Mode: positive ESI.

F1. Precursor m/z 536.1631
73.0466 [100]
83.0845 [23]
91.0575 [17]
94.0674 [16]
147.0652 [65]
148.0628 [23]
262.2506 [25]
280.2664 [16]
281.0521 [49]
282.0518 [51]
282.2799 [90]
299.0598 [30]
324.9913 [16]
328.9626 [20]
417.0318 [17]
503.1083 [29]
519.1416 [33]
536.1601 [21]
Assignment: Fragments with one fitting formula: 83.0845 C6H11+. No confident formula. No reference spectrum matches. Retention time: 26.2 min.

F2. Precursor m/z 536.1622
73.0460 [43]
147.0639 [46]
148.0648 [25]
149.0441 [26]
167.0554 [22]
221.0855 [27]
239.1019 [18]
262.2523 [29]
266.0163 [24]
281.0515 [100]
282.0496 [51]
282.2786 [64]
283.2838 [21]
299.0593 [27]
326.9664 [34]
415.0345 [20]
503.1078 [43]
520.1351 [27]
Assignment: No confident formula. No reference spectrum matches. Retention time: 26.2 min.

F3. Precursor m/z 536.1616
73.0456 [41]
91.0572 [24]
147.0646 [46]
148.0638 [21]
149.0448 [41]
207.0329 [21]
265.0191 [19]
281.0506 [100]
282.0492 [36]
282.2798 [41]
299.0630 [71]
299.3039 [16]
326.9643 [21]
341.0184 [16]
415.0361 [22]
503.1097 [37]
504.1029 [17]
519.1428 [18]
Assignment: No confident formula. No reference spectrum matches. Retention time: 26.2 min.

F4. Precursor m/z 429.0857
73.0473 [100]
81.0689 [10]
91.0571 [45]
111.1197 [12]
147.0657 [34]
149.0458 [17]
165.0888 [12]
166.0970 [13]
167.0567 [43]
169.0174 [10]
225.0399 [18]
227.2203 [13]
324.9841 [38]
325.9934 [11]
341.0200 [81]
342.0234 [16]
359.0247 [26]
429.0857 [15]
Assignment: Reads as siloxane background ion. A better scan would help confirm this. Retention time: 26.2 min.

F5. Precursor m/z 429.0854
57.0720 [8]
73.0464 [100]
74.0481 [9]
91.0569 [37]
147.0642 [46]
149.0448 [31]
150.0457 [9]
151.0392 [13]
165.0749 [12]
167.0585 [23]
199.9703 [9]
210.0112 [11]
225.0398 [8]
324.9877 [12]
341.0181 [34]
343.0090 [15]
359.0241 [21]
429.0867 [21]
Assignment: Reads as siloxane background ion. A better scan would help confirm this. Retention time: 26.2 min.

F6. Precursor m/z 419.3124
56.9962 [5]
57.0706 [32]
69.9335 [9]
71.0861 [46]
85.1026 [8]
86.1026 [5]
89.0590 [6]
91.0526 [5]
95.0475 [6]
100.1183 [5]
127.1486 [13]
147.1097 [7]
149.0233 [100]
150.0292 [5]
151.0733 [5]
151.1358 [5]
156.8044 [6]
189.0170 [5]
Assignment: Fragments with one fitting formula: 127.1486 C9H19+, 89.0590 C4H9O2+, 71.0861 C5H11+, 57.0706 C4H9+, 56.9962 C2HO2+. No confident formula. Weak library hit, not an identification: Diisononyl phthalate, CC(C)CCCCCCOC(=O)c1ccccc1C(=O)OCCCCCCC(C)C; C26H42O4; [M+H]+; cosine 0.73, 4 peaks. Retention time: 26.2 min.

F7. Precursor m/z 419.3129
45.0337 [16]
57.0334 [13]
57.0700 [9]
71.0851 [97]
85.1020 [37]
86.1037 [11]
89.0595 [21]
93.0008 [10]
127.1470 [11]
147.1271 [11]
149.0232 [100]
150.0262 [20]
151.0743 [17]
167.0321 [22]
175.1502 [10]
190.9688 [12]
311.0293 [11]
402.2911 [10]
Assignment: Likely formula C26H42O4 ([M+H]+, ion C26H43O4+). Likely class: Benzene and substituted derivatives. Retention time: 26.2 min.
Peak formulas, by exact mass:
  45.0337 C2H5O+
  57.0334 C3H5O+
  57.0700 C4H9+
  71.0851 C5H11+
  85.1020 C6H13+
  127.1470 C9H19+
  149.0232 C8H5O3+
  151.0743 C9H11O2+

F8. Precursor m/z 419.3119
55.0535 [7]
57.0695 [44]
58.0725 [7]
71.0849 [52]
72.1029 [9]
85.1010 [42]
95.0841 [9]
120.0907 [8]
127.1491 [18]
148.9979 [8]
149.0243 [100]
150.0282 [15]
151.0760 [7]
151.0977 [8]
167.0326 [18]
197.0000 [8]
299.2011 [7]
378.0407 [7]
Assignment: Fragments with one fitting formula: 127.1491 C9H19+, 85.1010 C6H13+, 71.0849 C5H11+, 57.0695 C4H9+, 55.0535 C4H7+. No confident formula. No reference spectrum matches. Retention time: 26.2 min.

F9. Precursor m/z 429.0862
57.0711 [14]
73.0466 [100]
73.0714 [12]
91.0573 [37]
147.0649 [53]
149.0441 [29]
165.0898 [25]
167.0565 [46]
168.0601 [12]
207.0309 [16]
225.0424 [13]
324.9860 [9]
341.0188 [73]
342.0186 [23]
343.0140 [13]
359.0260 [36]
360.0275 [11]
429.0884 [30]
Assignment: Reads as siloxane background ion. A better scan would help confirm this. Retention time: 26.3 min.

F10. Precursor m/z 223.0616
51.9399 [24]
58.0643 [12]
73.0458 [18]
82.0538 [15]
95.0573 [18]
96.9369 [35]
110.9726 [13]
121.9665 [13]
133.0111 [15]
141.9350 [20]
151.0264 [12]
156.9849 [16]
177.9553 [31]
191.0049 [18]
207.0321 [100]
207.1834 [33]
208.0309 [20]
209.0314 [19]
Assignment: Fragments with one fitting formula: 58.0643 C3H8N+. No confident formula. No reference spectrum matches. Retention time: 26.3 min.

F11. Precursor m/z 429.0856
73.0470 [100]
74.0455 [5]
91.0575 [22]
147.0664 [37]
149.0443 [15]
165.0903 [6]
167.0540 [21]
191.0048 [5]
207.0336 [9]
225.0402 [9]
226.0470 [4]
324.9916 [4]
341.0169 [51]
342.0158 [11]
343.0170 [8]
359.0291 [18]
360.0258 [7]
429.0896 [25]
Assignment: Reads as siloxane background ion. Retention time: 26.3 min.

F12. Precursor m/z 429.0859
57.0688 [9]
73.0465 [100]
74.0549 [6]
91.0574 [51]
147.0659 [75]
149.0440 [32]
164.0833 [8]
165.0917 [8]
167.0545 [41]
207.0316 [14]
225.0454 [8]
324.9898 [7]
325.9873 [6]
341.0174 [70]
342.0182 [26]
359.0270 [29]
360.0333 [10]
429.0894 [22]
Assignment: Reads as siloxane background ion. Retention time: 26.3 min.

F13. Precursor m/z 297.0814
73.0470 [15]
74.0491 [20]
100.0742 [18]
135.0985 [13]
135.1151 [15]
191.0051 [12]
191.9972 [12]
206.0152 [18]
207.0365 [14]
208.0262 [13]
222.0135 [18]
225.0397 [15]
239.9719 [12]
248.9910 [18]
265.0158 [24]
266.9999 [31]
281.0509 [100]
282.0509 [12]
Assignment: Tentatively Fluzinamide, CNC(=O)N1CC(Oc2cccc(C(F)(F)F)c2)C1 (C12H13F3N2O2, [M+Na]+). Retention time: 26.3 min.
Candidates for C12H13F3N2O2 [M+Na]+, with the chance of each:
  Fluzinamide, CNC(=O)N1CC(Oc2cccc(C(F)(F)F)c2)C1 0.56
  something else 0.44
Peak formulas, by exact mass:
  100.0742 C5H10NO+
  191.0051 C6H2F3N2O2+
  206.0152 C9H5F2NaO2+•
  222.0135 C9H4F3NNaO+
  225.0397 C11H6F3NO+•
  281.0509 C11H9F3N2NaO2+

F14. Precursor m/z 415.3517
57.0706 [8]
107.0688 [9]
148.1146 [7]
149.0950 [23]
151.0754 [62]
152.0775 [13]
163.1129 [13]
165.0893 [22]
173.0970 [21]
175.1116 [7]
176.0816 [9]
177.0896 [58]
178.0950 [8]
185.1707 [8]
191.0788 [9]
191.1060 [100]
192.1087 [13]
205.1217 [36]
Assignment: Tentative composition C28H47O2+. A better scan would help confirm this. Retention time: 26.4 min.
Candidates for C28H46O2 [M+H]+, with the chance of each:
  CC(C)=CCCC(C)CCCC(C)CCCC1(C)CCc2c(C)c(O)cc(C)c2O1 0.07
  CC(=CCCC(C)CCCC1(C)CCc2cc(O)c(C)c(C)c2O1)CCCC(C)C 0.07
  CC(C)=CCCC(C)CCCC(C)CCCC1(C)CCc2cc(O)c(C)c(C)c2O1 0.06
  CC(=CCCC(C)CCCC1(C)CCc2c(C)c(O)cc(C)c2O1)CCCC(C)C 0.06
  CC(=CCC1=CC(=O)C(C)=C(C)C1=O)CCCC(C)CCCC(C)CCCC(C)C 0.05
  something else 0.69
Peak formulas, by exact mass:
  57.0706 C4H9+
  149.0950 C10H13O+
  151.0754 C9H11O2+
  173.0970 C12H13O+
  175.1116 C12H15O+
  177.0896 C11H13O2+
  191.1060 C12H15O2+
  205.1217 C13H17O2+

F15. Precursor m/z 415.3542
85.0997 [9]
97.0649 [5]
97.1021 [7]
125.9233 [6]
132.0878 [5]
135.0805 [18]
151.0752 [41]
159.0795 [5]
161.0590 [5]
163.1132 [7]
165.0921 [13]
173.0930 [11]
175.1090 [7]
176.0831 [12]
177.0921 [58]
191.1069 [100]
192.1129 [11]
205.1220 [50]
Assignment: Tentative composition C28H47O2+. Retention time: 26.4 min.
Candidates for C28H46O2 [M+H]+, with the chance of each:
  CC(=CCC1=CC(=O)C(C)=C(C)C1=O)CCCC(C)CCCC(C)CCCC(C)C 0.15
  CC(C)=CCCC(C)CCCC(C)CCCC1(C)CCc2cc(O)c(C)c(C)c2O1 0.08
  something else 0.77
Peak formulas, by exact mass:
  97.0649 C6H9O+
  97.1021 C7H13+
  135.0805 C9H11O+
  151.0752 C9H11O2+
  159.0795 C11H11O+
  161.0590 C10H9O2+
  176.0831 C11H12O2+•
  191.1069 C12H15O2+
  205.1220 C13H17O2+

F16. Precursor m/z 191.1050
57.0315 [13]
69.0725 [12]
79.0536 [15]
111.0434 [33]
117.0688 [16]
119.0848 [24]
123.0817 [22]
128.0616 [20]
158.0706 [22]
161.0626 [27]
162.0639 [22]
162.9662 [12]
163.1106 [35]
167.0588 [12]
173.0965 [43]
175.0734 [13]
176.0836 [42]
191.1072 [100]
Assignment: Composition C12H15O2+; not identified further. Retention time: 26.4 min.

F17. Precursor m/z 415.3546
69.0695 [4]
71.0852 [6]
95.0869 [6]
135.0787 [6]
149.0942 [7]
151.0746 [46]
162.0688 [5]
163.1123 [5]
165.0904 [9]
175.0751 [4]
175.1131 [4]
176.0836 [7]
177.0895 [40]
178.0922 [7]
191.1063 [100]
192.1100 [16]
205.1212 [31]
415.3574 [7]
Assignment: Tentative composition C28H47O2+. Retention time: 26.4 min.
Candidates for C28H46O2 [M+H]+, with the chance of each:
  CC(=CCC1=CC(=O)C(C)=C(C)C1=O)CCCC(C)CCCC(C)CCCC(C)C 0.15
  CC(C)=CCCC(C)CCCC(C)CCCC1(C)CCc2cc(O)c(C)c(C)c2O1 0.08
  something else 0.77
Peak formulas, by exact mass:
  69.0695 C5H9+
  71.0852 C5H11+
  151.0746 C9H11O2+
  163.1123 C11H15O+
  165.0904 C10H13O2+
  175.0751 C11H11O2+
  177.0895 C11H13O2+
  191.1063 C12H15O2+
  205.1212 C13H17O2+
  415.3574 C28H47O2+ precursor

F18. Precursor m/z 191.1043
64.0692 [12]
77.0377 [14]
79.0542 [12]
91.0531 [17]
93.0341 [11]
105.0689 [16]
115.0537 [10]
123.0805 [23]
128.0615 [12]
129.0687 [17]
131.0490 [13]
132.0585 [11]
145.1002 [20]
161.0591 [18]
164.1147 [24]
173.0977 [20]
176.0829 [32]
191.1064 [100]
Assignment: Tentative composition C12H15O2+. A better scan would help confirm this. Retention time: 26.4 min.
Peak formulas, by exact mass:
  77.0377 C6H5+
  79.0542 C6H7+
  91.0531 C7H7+
  93.0341 C6H5O+
  105.0689 C8H9+
  115.0537 C9H7+
  123.0805 C8H11O+
  128.0615 C10H8+•
  129.0687 C10H9+
  131.0490 C9H7O+
  145.1002 C11H13+
  161.0591 C10H9O2+
  176.0829 C11H12O2+•
  191.1064 C12H15O2+ precursor

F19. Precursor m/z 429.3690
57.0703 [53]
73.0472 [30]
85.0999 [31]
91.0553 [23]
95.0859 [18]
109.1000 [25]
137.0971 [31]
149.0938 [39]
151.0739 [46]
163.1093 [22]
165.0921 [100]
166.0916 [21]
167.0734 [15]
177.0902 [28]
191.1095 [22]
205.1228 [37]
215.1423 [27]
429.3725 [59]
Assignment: Tentative composition C29H49O2+. Retention time: 26.5 min.

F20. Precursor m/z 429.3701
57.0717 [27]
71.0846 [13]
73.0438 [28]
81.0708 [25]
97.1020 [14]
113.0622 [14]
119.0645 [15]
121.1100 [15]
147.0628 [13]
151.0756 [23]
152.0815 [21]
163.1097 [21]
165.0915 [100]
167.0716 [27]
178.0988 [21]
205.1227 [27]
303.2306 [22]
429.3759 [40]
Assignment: Tentative composition C29H49O2+. Retention time: 26.5 min.
Peak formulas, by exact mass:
  71.0846 C5H11+
  81.0708 C6H9+
  97.1020 C7H13+
  151.0756 C9H11O2+
  165.0915 C10H13O2+
  178.0988 C11H14O2+•
  205.1227 C13H17O2+
  303.2306 C20H31O2+
  429.3759 C29H49O2+ precursor

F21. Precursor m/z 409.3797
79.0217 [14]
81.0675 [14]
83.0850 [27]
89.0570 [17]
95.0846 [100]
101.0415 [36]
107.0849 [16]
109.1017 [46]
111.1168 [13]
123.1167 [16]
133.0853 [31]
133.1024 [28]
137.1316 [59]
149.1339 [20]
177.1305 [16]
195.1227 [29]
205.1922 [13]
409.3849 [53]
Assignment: Likely formula C30H50O ([M+H-H2O]+, ion C30H49+). A better scan would help confirm this. Retention time: 26.5 min.
Peak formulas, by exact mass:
  83.0850 C6H11+
  95.0846 C7H11+
  107.0849 C8H11+
  109.1017 C8H13+
  111.1168 C8H15+
  123.1167 C9H15+
  137.1316 C10H17+
  409.3849 C30H49+ precursor

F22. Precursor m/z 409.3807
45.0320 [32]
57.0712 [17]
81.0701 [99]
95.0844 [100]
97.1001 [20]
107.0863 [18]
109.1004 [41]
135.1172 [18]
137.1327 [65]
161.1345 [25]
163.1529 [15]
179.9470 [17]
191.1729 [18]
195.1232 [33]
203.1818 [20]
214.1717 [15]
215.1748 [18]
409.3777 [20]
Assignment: Tentative composition C30H49+. Some main peaks are unassigned, so the spectrum may be mixed. Retention time: 26.6 min.

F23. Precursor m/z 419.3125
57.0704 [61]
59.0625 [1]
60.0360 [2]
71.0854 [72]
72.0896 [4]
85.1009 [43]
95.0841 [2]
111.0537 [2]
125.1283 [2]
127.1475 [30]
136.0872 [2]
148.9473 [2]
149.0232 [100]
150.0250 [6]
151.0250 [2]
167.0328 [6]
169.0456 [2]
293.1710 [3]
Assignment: Ranked ion formulas (unconfirmed): C26H43O4+ (score 0.80, explains 73%). Under C26H43O4+: main product ions: 167.0328 C8H7O4+, 149.0232 C8H5O3+, 127.1475 C9H19+, 85.1009 C6H13+, 71.0854 C5H11+, 57.0704 C4H9+. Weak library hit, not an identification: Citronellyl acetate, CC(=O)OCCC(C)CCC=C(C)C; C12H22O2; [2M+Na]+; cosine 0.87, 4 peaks. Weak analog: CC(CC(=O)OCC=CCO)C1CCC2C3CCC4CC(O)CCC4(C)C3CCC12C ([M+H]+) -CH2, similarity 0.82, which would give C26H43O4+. Retention time: 26.6 min.

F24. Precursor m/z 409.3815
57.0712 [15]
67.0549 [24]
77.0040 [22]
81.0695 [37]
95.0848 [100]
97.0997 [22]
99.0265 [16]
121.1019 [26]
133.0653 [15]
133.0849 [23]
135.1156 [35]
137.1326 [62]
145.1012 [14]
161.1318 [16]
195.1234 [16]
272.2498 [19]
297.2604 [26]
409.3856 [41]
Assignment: Tentative composition C30H49+. Retention time: 26.6 min.
Peak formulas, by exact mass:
  67.0549 C5H7+
  81.0695 C6H9+
  95.0848 C7H11+
  121.1019 C9H13+
  135.1156 C10H15+
  137.1326 C10H17+
  145.1012 C11H13+
  161.1318 C12H17+
  272.2498 C20H32+•
  409.3856 C30H49+ precursor

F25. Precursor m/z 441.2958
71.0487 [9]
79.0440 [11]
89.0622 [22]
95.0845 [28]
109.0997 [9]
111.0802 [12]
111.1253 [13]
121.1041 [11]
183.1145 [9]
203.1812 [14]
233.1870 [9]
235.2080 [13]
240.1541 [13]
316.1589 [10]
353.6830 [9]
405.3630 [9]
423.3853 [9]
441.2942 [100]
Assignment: No confident formula. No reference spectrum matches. Retention time: 26.7 min.

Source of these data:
Species: Nepenthes x ventrata
Mass spectrometer: Bruker Daltonics maXis series
Preparation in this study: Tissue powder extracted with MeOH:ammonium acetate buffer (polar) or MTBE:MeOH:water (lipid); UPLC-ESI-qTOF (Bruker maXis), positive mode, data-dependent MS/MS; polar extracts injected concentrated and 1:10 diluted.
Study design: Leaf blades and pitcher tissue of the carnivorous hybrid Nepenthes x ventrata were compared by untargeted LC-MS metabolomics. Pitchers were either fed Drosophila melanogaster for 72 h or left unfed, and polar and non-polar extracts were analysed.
This injection: treatment: fed Drosophila melanogaster; method: diluted 1:10 injection, positive mode; material: leaf blade; time: 72 h; extract: polar (methanol buffer)
Study: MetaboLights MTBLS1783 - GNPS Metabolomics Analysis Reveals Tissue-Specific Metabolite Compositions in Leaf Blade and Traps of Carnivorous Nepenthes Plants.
